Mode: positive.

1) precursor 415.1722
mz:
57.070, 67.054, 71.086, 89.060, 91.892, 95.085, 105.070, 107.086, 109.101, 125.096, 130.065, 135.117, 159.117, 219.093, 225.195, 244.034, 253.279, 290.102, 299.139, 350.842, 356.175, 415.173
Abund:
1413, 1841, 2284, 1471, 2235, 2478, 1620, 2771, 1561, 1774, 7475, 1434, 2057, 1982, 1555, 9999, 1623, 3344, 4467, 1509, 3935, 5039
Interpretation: By mass alone: 159.117 C12H15+, 135.117 C10H15+, 130.065 C9H8N+, 125.096 C8H13O+, 109.101 C8H13+, 107.086 C8H11+, 105.070 C8H9+, 95.085 C7H11+, 89.060 C4H9O2+, 71.086 C5H11+, 67.054 C5H7+, 57.070 C4H9+. Possible markers: 130.065 (indole methylene). Formula: undetermined. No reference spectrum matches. Observed at 3.8 min.

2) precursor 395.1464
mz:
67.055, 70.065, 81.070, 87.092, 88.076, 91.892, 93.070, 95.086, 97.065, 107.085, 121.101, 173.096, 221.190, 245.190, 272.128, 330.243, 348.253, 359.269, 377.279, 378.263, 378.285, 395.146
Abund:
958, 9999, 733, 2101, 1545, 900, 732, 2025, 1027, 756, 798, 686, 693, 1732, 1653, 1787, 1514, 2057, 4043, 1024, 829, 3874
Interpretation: By mass alone: 121.101 C9H13+, 107.085 C8H11+, 97.065 C6H9O+, 95.086 C7H11+, 93.070 C7H9+, 88.076 C4H10NO+, 87.092 C4H11N2+, 81.070 C6H9+, 70.065 C4H8N+, 67.055 C5H7+. Possible markers: 70.065 (proline immonium). Formula: undetermined. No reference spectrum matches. Observed at 3.8 min.

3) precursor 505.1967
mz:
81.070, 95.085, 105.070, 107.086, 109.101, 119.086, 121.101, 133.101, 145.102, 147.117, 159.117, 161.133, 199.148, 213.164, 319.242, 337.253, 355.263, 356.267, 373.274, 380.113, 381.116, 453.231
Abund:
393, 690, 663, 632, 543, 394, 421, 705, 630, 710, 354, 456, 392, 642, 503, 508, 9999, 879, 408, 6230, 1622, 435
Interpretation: By mass alone: 147.117 C11H15+, 145.102 C11H13+, 133.101 C10H13+, 109.101 C8H13+, 107.086 C8H11+, 105.070 C8H9+, 95.085 C7H11+. Formula: undetermined. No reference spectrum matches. Observed at 3.9 min.

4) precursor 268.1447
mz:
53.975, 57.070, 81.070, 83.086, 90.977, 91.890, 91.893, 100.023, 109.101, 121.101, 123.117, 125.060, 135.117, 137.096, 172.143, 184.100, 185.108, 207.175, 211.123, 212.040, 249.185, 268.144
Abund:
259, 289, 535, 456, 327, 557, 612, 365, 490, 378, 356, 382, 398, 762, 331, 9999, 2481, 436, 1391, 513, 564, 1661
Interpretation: Best ion formula, uncertain: C16H18N3O+. Estimated probability 0.66. Observed at 3.9 min.
Peak formulas, by exact mass: m/z 268.144 precursor; m/z 211.123 C14H15N2+; m/z 185.108 C12H13N2+; m/z 184.100 C12H12N2+•; m/z 137.096 C9H13O+; m/z 109.101 C8H13+; m/z 83.086 C6H11+; m/z 81.070 C6H9+

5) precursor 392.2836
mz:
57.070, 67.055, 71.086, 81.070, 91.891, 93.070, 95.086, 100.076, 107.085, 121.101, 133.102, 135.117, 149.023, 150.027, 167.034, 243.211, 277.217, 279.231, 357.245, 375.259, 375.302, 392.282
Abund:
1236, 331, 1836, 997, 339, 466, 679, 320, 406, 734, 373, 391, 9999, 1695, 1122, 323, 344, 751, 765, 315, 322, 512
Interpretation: Tentative formulas, best first: C20H42NO4S+ (87% of fragment height). Assuming C20H42NO4S+: main product ions: 357.245 C20H37O3S+, 279.231 C18H31O2+, 121.101 C9H13+, 107.085 C8H11+, 95.086 C7H11+, 93.070 C7H9+, 81.070 C6H9+, 71.086 C5H11+, 57.070 C4H9+. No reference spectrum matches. Observed at 4.0 min.

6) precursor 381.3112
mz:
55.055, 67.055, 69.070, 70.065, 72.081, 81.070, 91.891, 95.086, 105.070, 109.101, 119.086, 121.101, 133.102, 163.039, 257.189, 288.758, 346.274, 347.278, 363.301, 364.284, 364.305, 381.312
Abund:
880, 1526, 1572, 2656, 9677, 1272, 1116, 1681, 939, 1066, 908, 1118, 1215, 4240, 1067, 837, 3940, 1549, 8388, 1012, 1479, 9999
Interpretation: Likely formula C22H40N2O3 ([M+H]+, ion C22H41N2O3+). Estimated probability 0.84. Observed at 4.1 min.
Ranked candidates for C22H40N2O3 [M+H]+: CCCCCC(O)C=CC1CCC(=O)C1CCCCC(=O)NCCCCN (in silico) 0.10; other 0.90
Peak formulas, by exact mass: m/z 381.312 precursor; m/z 364.284 C22H38NO3+; m/z 363.301 C22H39N2O2+; m/z 346.274 C22H36NO2+; m/z 163.039 C9H7O3+; m/z 133.102 C10H13+; m/z 121.101 C9H13+; m/z 119.086 C9H11+; m/z 109.101 C8H13+; m/z 105.070 C8H9+; m/z 95.086 C7H11+; m/z 81.070 C6H9+; m/z 72.081 C4H10N+; m/z 70.065 C4H8N+; m/z 69.070 C5H9+; m/z 67.055 C5H7+; m/z 55.055 C4H7+

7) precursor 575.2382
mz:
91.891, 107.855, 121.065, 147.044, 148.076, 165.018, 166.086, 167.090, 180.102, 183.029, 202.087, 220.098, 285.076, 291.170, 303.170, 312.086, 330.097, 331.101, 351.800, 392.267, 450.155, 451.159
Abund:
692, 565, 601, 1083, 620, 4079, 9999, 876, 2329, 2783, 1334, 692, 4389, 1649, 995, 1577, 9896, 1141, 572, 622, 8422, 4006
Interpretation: By mass alone: 121.065 C8H9O+. Tentative formulas, best first: C24H39N4O10S+ (94% of fragment height). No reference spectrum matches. Observed at 4.1 min.

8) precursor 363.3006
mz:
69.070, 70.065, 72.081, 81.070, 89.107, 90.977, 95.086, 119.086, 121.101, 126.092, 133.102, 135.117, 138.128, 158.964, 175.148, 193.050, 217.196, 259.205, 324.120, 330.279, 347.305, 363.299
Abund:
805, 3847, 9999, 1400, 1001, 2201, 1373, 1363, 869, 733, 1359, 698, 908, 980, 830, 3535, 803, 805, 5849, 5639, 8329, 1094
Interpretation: The ion is C22H39N2O2+. Observed at 4.2 min.

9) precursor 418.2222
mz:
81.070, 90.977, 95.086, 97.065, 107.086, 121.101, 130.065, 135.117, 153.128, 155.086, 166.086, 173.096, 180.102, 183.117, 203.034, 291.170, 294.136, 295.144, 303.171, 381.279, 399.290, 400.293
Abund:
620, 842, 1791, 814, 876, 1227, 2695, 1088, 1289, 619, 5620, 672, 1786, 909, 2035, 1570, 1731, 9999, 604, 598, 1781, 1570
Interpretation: Best ion formula, uncertain: C23H32NO6+. Estimated probability 0.53. Observed at 4.2 min.
Peak formulas, by exact mass: m/z 203.034 C11H7O4+; m/z 183.117 C14H15+; m/z 180.102 C10H14NO2+; m/z 173.096 C12H13O+; m/z 166.086 C9H12NO2+; m/z 155.086 C12H11+; m/z 153.128 C10H17O+; m/z 135.117 C10H15+; m/z 121.101 C9H13+; m/z 107.086 C8H11+; m/z 97.065 C6H9O+; m/z 95.086 C7H11+; m/z 81.070 C6H9+

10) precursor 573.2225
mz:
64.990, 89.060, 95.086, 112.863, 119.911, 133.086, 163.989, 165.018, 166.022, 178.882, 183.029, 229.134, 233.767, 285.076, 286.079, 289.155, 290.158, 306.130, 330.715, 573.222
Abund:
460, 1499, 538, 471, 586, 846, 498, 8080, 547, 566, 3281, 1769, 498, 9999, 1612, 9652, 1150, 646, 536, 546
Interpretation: By mass alone: 133.086 C6H13O3+, 95.086 C7H11+, 89.060 C4H9O2+. Tentative formulas, best first: C32H33N2O8+ (75% of fragment height). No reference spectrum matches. Observed at 4.4 min.

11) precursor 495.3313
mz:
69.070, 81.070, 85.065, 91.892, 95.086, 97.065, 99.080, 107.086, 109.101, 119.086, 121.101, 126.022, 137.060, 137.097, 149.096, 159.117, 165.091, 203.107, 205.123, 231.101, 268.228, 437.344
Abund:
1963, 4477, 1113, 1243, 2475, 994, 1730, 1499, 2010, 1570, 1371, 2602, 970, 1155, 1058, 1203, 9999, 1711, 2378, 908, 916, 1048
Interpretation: Best ion formula, uncertain: C28H47O7+. Estimated probability 0.65. Observed at 4.4 min.
Peak formulas, by exact mass: m/z 231.101 C14H15O3+; m/z 205.123 C13H17O2+; m/z 203.107 C13H15O2+; m/z 165.091 C10H13O2+; m/z 159.117 C12H15+; m/z 149.096 C10H13O+; m/z 137.097 C9H13O+; m/z 137.060 C8H9O2+; m/z 121.101 C9H13+; m/z 119.086 C9H11+; m/z 109.101 C8H13+; m/z 107.086 C8H11+; m/z 99.080 C6H11O+; m/z 97.065 C6H9O+; m/z 95.086 C7H11+; m/z 85.065 C5H9O+; m/z 81.070 C6H9+; m/z 69.070 C5H9+

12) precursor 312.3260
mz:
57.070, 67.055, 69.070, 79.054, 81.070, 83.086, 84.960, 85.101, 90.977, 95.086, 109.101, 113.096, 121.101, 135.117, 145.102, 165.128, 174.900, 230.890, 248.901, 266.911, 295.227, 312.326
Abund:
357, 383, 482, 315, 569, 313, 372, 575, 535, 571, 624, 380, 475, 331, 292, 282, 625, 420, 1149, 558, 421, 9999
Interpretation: Best ion formula, uncertain: C20H42NO+. The call may need more than this one scan. Observed at 4.5 min.

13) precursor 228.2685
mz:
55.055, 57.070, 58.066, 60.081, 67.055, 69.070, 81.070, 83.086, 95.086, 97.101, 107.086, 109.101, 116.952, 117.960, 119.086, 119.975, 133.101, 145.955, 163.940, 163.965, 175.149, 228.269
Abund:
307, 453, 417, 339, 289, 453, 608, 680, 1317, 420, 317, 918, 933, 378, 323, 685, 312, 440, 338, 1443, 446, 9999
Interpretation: Best ion formula, uncertain: C15H34N+. Observed at 4.5 min.

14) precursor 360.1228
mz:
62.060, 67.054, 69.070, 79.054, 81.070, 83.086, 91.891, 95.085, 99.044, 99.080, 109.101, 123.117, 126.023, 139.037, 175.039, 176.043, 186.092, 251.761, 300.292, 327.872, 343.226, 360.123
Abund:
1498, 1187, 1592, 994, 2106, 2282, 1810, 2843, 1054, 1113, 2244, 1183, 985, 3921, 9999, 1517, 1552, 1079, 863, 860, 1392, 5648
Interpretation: By mass alone: 123.117 C9H15+, 109.101 C8H13+, 99.080 C6H11O+, 99.044 C5H7O2+, 95.085 C7H11+, 83.086 C6H11+, 81.070 C6H9+, 79.054 C6H7+, 69.070 C5H9+, 67.054 C5H7+, 62.060 C2H8NO+. Formula: undetermined. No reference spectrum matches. Observed at 4.6 min.

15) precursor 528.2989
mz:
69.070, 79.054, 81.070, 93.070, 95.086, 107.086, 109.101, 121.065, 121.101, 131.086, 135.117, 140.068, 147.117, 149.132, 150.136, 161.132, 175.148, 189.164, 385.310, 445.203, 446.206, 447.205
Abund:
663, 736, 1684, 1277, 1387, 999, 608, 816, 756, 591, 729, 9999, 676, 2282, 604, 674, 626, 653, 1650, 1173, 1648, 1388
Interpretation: By mass alone: 161.132 C12H17+, 149.132 C11H17+, 147.117 C11H15+, 135.117 C10H15+, 131.086 C10H11+, 121.101 C9H13+, 121.065 C8H9O+, 109.101 C8H13+, 107.086 C8H11+, 95.086 C7H11+, 93.070 C7H9+, 81.070 C6H9+, 79.054 C6H7+, 69.070 C5H9+. Formula: undetermined. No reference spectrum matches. Observed at 4.7 min.

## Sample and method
Sample origin: Homo sapiens
Instrument: Q Exactive
Preparation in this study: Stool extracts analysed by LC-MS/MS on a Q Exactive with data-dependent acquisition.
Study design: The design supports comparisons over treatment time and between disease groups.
Material: feces
Clinical group: Crohn's disease
Time: week 2
Study: Untargeted Metabolomics Samples UCSD
Keywords: untargeted metabolomics, LCMS
